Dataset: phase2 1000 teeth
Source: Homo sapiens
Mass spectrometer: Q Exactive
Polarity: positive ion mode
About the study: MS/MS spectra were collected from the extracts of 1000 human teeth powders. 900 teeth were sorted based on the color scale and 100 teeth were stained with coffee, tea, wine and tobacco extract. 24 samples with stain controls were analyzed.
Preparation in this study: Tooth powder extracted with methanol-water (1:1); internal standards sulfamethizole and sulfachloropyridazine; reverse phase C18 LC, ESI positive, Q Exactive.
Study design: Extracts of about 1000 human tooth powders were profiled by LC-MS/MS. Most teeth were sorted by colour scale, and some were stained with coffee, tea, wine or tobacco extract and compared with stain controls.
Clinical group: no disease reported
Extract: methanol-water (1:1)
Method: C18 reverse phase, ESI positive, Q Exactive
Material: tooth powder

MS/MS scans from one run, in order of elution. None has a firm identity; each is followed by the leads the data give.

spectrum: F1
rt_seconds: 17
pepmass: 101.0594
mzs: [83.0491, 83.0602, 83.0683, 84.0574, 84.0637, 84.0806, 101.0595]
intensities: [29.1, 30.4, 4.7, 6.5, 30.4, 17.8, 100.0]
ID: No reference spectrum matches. No confident formula. Mass differences fit H2O to 83.0491. By mass alone: 83.0491 C5H7O+.

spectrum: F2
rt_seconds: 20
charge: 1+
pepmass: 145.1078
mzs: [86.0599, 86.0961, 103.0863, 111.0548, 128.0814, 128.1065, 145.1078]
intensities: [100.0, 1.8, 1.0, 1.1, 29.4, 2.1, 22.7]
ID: Likely 4-guanidinobutanamide, NC(=O)CCCN=C(N)N (C5H12N4O, [M+H]+). Likely class: Carboxylic acids and derivatives. (p = 0.86).
Assigned peaks: 145.1078 C5H13N4O+ (precursor) | 128.0814 C5H10N3O+ loss of NH3 | 86.0599 C4H8NO+ (piece *CCCC(N)=O)
Ranked candidates for C5H12N4O [M+H]+: 0.86 4-guanidinobutanamide, NC(=O)CCCN=C(N)N | 0.04 4-(hydrazinylmethylideneamino)butanamide, NN=CNCCCC(N)=O | 0.10 none of these

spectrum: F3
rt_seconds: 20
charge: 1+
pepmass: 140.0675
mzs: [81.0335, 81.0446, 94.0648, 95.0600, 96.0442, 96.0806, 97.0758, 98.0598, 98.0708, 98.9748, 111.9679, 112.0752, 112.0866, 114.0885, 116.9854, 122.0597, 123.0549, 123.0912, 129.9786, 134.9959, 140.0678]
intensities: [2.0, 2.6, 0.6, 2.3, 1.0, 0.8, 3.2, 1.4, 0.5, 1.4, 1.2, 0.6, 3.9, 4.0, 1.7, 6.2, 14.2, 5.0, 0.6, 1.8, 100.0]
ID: Ion formula C5H11NNaO2+; adduct and structure open. Another ion of the same compound would help confirm this.

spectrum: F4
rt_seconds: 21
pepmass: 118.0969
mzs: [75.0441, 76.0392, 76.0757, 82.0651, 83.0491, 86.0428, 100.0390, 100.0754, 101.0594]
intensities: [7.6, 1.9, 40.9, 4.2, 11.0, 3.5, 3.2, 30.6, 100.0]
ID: Best ion formula, uncertain: C4H12N3O+.

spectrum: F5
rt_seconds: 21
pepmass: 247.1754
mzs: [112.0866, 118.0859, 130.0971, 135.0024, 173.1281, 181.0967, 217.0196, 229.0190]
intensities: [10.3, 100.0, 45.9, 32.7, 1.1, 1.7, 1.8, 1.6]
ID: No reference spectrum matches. No confident formula. By mass alone: 130.0971 C5H12N3O+, 118.0859 C5H12NO2+, 112.0866 C5H10N3+.

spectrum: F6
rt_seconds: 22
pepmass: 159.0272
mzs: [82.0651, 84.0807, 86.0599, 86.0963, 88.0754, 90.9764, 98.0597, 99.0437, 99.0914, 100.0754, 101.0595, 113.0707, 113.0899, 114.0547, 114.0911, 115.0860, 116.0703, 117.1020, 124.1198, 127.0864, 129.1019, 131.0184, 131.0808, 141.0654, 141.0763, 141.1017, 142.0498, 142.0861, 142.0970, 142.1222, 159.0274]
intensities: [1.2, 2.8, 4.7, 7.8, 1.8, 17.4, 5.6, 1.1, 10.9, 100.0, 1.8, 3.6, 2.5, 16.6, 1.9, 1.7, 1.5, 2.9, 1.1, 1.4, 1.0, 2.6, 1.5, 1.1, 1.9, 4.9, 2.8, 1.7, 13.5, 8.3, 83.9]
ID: Best ion formula, uncertain: C5H4N4NaO+. Another ion of the same compound would help confirm this.

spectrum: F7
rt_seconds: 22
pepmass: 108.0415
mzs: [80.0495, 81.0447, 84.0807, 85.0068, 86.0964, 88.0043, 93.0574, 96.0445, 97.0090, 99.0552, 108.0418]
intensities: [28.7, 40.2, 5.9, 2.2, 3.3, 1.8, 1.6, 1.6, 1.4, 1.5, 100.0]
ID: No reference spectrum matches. No confident formula.

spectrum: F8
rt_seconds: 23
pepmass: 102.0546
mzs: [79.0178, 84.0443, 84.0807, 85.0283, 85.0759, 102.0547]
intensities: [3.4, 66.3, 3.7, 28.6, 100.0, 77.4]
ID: C4H8NO2+; most likely C4H7NO2 as [M+H]+. No structure assigned.

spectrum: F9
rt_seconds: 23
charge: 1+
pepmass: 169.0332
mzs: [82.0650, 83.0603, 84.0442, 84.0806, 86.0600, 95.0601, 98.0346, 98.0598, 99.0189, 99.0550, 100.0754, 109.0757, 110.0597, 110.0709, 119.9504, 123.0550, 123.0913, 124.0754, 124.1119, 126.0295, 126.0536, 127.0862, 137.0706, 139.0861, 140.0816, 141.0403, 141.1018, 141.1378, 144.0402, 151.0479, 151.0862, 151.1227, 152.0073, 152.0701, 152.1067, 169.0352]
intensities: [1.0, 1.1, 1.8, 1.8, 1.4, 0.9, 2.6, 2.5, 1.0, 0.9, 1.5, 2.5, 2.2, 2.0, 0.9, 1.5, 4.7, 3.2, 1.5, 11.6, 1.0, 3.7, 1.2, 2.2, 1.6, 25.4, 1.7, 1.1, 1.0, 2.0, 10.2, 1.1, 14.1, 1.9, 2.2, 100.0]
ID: Tentatively Uric acid, O=c1[nH]c(=O)c2[nH]c(O)nc2[nH]1 or a related isomer (C5H4N4O3, [M+H]+). (p = 0.67).
Assigned peaks: 169.0352 C5H5N4O3+ (precursor) | 141.0403 C4H5N4O2+ loss of CO | 126.0295 C4H4N3O2+ loss of HNCO | 98.0346 C3H4N3O+ loss of C2HNO2
Ranked candidates for C5H4N4O3 [M+H]+: 0.21 Uric acid, O=c1[nH]c(=O)c2[nH]c(O)nc2[nH]1 | 0.79 none of these

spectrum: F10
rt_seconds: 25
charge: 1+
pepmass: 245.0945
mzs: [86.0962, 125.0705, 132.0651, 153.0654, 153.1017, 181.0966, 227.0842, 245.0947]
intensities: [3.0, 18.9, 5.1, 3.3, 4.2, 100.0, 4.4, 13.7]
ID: Tentatively Cyclo(L-Pro-OMet), C[S+]([O-])CCC1NC(=O)C2CCCN2C1=O or a related isomer (C10H16N2O3S, [M+H]+). Likely class: Carboxylic acids and derivatives. (p = 0.62).
Assigned peaks: 245.0947 C10H17N2O3S+ (precursor) | 227.0842 C10H15N2O2S+ loss of H2O | 181.0966 C9H13N2O2+ loss of CH4OS | 153.1017 C8H13N2O+ loss of C2H4O2S | 132.0651 C5H10NO3+ | 125.0705 C6H9N2O+
Ranked candidates for C10H16N2O3S [M+H]+: 0.62 Cyclo(L-Pro-OMet), C[S+]([O-])CCC1NC(=O)C2CCCN2C1=O | 0.38 none of these

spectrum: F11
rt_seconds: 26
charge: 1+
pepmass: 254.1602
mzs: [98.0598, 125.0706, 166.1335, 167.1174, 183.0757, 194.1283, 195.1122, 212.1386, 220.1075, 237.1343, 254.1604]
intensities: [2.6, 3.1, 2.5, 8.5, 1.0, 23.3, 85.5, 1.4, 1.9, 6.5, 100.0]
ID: Tentatively Verpacamide A, NC(N)=NCCCC1NC(=O)C2CCCN2C1=O or a related isomer (C11H19N5O2, [M+H]+). Likely class: Carboxylic acids and derivatives. (p = 0.60).
Assigned peaks: 254.1604 C11H20N5O2+ (precursor) | 237.1343 C11H17N4O2+ loss of NH3 | 195.1122 C10H15N2O2+ loss of CH5N3 | 194.1283 C10H16N3O+ loss of CH4N2O | 167.1174 C9H15N2O+ loss of C2H5N3O
Ranked candidates for C11H19N5O2 [M+H]+: 0.60 Verpacamide A, NC(N)=NCCCC1NC(=O)C2CCCN2C1=O | 0.40 none of these

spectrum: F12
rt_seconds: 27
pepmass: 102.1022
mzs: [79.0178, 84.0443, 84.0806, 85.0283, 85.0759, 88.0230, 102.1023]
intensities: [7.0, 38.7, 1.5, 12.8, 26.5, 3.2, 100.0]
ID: C4H12N3+; most likely C4H11N3 as [M+H]+. No structure assigned.

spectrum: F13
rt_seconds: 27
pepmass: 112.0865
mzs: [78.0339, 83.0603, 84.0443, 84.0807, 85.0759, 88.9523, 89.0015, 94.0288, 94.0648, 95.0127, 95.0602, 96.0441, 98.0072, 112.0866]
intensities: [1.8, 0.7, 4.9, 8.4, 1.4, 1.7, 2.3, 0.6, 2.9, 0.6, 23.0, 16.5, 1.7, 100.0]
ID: C5H10N3+; most likely C5H9N3 as [M+H]+. No structure assigned.

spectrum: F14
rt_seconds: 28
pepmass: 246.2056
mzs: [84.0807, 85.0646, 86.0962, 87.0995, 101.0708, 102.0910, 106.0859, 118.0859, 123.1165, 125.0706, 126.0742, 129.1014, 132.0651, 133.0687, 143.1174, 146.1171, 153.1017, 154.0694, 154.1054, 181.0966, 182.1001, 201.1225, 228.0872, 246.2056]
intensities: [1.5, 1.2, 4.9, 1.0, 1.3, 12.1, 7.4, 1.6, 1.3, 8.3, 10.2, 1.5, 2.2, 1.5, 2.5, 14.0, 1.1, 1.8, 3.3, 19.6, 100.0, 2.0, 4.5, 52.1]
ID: Ion formula C13H28NO3+; adduct and structure open. This scan alone may not settle the call. Some main peaks are unassigned, so the spectrum may be mixed.

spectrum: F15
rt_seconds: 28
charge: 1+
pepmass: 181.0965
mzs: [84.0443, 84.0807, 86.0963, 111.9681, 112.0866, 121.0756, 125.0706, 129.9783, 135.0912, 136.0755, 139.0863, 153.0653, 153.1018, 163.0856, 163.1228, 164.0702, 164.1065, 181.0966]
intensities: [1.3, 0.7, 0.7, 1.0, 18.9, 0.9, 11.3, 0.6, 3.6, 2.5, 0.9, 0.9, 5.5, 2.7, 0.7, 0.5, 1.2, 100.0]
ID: Ion formula C9H13N2O2+; adduct and structure open. (p = 0.96).
Assigned peaks: 181.0966 C9H13N2O2+ (precursor) | 163.0856 C9H11N2O+ loss of H2O | 153.1018 C8H13N2O+ loss of CO | 153.0653 C7H9N2O2+ loss of C2H4 | 139.0863 C7H11N2O+ loss of C2H2O | 136.0755 C8H10NO+ loss of CH3NO | 135.0912 C8H11N2+ loss of CH2O2 | 125.0706 C6H9N2O+ loss of C3H4O | 121.0756 C7H9N2+ loss of C2H4O2 | 84.0443 C4H6NO+ loss of C5H7NO

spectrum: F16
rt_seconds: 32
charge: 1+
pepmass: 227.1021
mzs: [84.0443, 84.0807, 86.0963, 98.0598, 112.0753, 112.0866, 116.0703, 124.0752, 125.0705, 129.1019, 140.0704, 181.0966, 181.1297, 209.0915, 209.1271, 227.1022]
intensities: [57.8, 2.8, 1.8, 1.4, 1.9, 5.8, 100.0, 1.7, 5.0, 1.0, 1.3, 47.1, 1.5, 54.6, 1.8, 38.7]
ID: Tentatively PyroGlu-Pro, O=C1CCC(C(=O)N2CCCC2C(=O)O)N1 or a related isomer (C10H14N2O4, [M+H]+). Likely class: Carboxylic acids and derivatives. (p = 0.53).
Assigned peaks: 227.1022 C10H15N2O4+ (precursor) | 209.0915 C10H13N2O3+ loss of H2O | 181.0966 C9H13N2O2+ loss of CH2O2 | 125.0705 C6H9N2O+ | 116.0703 C5H10NO2+ | 84.0443 C4H6NO+
Ranked candidates for C10H14N2O4 [M+H]+: 0.53 PyroGlu-Pro, O=C1CCC(C(=O)N2CCCC2C(=O)O)N1 | 0.05 CC1=NC(C(=O)N2CCCC2C(=O)O)CO1 | 0.03 Cyclo(Pro-Glu), O=C(O)CCC1NC(=O)C2CCCN2C1=O | 0.39 none of these
